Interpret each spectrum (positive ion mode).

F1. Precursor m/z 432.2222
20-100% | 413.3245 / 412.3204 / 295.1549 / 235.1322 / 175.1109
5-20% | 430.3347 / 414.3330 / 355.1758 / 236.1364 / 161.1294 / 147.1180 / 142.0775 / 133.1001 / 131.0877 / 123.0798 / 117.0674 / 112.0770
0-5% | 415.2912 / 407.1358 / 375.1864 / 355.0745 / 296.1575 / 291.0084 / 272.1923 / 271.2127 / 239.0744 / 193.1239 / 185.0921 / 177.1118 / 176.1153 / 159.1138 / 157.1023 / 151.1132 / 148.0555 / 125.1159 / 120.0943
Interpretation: Main product ions: 355.1758 C18H27O7+, 235.1322 C14H19O3+, 175.1109 C12H15O+, 133.1001 C10H13+, 123.0798 C8H11O+. Composition C20H34NO9+; not identified further. Estimated probability 0.97. RT 262 s.

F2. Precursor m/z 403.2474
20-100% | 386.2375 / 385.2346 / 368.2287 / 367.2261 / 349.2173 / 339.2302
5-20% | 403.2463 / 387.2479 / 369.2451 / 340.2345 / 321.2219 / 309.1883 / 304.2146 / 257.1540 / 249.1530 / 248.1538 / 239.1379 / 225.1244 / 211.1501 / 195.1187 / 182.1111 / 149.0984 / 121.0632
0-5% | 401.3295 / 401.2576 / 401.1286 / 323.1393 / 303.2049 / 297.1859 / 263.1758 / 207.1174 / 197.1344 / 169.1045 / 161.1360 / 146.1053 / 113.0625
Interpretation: Mass differences fit H2O to 385.2346, 2 H2O to 367.2261, CH2O2 + H2O to 339.2302. Composition C24H35O5+; not identified further. This scan alone may not settle the call. Estimated probability 0.98. RT 260 s.
Chance of each structure for C24H34O5 [M+H]+: Dehydrocholic acid, CC(CCC(=O)O)C1CCC2C3C(=O)CC4CC(=O)CCC4(C)C3CC(=O)C12C (0.09); CC(CCC(=O)O)C1CCC2C3CCC4=C(O)C(=O)CCC4(C)C3CC(=O)C12C (0.08); CC(CCC(=O)O)C1CCC2C3CC(=O)C4CC(=O)CCC4(C)C3CC(=O)C12C (0.05); none of these (0.78)

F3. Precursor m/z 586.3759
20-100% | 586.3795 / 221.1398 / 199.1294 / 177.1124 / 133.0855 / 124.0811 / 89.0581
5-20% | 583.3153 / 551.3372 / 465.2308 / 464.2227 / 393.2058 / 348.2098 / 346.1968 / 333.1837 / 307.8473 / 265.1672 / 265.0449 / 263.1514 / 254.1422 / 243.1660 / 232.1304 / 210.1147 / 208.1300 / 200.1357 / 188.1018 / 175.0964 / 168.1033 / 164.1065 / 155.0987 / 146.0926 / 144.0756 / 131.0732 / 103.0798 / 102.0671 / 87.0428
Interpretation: Fragments with one fitting formula: 144.0756 C5H10N3O2+, 87.0428 C4H7O2+. No confident formula. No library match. RT 252 s.

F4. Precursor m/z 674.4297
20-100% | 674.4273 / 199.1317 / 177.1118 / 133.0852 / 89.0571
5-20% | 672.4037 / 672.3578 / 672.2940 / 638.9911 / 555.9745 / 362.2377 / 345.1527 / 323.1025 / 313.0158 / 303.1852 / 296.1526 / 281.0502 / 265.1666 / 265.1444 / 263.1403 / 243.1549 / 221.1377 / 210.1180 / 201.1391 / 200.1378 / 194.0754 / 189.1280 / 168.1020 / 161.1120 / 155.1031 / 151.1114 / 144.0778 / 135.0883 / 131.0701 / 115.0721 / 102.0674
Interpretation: Best ion formula, uncertain: C31H64NO14+. This scan alone may not settle the call. Estimated probability 0.76. RT 259 s.

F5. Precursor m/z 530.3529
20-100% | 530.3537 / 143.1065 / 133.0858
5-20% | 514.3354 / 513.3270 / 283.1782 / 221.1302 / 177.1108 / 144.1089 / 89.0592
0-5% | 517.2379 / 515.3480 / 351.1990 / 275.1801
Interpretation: Mass differences fit NH3 to 513.3270. Tentatively CCCCCC(=O)OCCOCCOCCOCCOCCOCCOCCOCCOCCO (C24H48O11, [M+NH4]+). Estimated probability 0.69. RT 264 s.
Chance of each structure for C24H48O11 [M+NH4]+: CCCCCC(=O)OCCOCCOCCOCCOCCOCCOCCOCCOCCO (0.69); none of these (0.31)

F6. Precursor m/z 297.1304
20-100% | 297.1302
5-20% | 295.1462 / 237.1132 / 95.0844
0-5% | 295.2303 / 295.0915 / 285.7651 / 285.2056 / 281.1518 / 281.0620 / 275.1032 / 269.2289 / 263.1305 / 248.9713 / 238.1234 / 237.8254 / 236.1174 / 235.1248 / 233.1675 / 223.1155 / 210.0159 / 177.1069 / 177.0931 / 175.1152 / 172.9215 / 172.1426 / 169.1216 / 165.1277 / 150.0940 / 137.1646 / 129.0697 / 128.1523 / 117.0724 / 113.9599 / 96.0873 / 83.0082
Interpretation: Fragment formulas: 165.1277 C11H17O+, 129.0697 C10H9+, 95.0844 C7H11+. Best ion formula, uncertain: C13H22NaO6+. RT 264 s.

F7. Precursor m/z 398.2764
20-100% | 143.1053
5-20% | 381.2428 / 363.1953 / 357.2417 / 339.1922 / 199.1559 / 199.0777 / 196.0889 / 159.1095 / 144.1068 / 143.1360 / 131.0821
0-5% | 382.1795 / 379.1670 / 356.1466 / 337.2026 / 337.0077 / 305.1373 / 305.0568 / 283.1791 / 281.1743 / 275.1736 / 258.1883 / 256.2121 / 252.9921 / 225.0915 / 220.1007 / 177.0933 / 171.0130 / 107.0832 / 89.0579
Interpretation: Best ion formula, uncertain: C18H40NO8+. This scan alone may not settle the call. Estimated probability 0.79. RT 256 s.

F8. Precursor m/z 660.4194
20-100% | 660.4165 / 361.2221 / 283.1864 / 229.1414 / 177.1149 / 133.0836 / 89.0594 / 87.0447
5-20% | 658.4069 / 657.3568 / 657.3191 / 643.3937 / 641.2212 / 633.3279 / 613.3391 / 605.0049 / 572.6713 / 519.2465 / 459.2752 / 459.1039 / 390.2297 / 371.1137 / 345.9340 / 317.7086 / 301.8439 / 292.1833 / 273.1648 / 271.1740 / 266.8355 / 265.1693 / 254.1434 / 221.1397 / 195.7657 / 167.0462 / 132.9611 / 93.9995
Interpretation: Mass differences fit NH3 to 643.3937. Best ion formula, uncertain: C30H62NO14+. This scan alone may not settle the call. RT 255 s.

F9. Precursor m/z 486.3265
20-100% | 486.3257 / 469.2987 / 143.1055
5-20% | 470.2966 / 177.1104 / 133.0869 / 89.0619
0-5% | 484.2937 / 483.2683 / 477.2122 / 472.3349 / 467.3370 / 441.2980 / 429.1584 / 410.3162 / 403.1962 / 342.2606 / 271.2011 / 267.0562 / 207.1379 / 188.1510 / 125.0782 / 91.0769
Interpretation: Mass differences fit NH3 to 469.2987. Best ion formula, uncertain: C22H48NO10+. Another ion of the same compound would help confirm this. Estimated probability 0.81. RT 261 s.

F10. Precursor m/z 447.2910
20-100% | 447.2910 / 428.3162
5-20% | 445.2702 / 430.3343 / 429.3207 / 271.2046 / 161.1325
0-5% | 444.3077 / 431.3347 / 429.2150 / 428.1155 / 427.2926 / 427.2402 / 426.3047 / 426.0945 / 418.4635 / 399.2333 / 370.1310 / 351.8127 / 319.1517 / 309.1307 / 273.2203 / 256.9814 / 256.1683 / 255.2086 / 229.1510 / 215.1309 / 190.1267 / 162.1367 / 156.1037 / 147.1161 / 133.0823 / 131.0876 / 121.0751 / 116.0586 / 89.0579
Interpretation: Fragments with one fitting formula: 161.1325 C12H17+, 147.1161 C11H15+, 121.0751 C7H9N2+. No confident formula. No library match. RT 252 s.

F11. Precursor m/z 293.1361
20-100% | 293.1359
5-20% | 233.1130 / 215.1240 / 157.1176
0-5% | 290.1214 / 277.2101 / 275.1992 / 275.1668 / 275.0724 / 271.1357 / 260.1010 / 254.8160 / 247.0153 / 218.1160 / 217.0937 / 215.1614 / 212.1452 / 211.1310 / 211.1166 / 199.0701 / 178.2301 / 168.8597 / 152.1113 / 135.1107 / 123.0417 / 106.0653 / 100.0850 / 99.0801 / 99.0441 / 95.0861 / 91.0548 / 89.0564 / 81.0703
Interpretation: Mass differences fit C2H4O2 to 233.1130. Best ion formula, uncertain: C14H22NaO5+. RT 257 s.

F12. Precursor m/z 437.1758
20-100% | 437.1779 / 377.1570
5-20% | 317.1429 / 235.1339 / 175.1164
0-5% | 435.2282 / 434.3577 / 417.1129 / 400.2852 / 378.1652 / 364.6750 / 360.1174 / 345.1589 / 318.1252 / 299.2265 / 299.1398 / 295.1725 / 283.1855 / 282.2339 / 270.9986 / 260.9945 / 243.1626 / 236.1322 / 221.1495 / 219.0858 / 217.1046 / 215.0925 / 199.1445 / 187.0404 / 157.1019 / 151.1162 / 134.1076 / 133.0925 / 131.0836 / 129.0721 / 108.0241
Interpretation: Best ion formula, uncertain: C20H30NaO9+. This scan alone may not settle the call. RT 260 s.

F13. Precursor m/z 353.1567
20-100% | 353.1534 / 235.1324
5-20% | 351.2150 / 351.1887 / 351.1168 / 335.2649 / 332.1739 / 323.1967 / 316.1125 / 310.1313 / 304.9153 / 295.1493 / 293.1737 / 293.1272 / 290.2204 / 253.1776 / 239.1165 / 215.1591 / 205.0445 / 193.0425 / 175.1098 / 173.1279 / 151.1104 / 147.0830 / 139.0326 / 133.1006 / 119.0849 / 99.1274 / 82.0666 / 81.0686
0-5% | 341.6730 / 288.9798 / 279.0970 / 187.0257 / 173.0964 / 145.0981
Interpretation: Fragments: 295.1493 C14H24NaO5+, 235.1324 C14H19O3+, 151.1104 C10H15O+, 133.1006 C10H13+. Best ion formula, uncertain: C16H26NaO7+. RT 261 s.

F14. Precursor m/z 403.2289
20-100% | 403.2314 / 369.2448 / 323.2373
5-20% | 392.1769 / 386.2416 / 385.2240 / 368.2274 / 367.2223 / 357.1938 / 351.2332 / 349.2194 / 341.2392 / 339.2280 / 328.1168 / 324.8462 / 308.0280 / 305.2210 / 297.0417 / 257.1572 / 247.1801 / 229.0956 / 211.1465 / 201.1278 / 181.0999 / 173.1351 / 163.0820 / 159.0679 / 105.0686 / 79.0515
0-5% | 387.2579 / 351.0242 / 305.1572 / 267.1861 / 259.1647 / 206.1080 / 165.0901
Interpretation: Best ion formula, uncertain: C24H35O3S+. This scan alone may not settle the call. RT 257 s.

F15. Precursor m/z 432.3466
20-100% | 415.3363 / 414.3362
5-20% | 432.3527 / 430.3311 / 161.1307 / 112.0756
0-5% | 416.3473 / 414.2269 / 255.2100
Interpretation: Mass differences fit H2O to 414.3362. Composition C27H46NO3+; not identified further. This scan alone may not settle the call. Estimated probability 0.98. RT 255 s.

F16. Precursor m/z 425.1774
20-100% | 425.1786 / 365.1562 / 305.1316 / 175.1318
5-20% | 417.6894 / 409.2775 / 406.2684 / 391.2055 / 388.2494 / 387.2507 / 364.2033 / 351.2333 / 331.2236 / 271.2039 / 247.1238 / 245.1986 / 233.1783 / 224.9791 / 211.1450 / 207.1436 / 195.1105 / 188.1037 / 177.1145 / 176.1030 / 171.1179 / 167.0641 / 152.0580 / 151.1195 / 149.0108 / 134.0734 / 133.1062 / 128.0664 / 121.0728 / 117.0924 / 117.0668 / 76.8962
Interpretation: Mass differences fit C2H4O2 to 365.1562. Best ion formula, uncertain: C19H30NaO9+. Another ion of the same compound would help confirm this. RT 253 s.

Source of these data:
Organism: Homo sapiens
Mass spectrometer: maXis
Preparation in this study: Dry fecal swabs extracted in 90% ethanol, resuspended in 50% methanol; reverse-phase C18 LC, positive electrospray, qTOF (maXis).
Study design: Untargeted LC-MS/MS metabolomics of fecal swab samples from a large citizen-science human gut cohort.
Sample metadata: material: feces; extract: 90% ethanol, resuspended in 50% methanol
Study: AmericanGut3K dataset
